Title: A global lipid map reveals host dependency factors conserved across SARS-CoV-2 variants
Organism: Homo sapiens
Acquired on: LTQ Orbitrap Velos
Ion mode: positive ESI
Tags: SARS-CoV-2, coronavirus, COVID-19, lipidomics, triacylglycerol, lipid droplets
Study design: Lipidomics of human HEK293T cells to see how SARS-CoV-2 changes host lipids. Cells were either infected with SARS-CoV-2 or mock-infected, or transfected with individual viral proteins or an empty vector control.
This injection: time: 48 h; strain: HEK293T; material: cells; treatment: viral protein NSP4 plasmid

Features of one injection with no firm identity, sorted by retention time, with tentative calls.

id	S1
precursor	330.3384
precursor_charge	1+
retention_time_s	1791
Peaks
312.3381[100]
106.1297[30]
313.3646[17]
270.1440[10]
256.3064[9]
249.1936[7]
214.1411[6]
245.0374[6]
Composition C20H44NO2+; not identified further. A better scan would help confirm this. Some main peaks are unassigned, so the spectrum may be mixed.

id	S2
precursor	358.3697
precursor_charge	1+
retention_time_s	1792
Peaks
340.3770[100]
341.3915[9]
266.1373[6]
Composition C22H48NO2+; not identified further.

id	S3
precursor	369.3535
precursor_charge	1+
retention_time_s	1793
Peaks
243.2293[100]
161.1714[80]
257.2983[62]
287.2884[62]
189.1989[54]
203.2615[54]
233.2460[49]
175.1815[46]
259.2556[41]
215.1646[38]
Composition C27H45+; not identified further. A better scan would help confirm this. Some main peaks are unassigned, so the spectrum may be mixed.
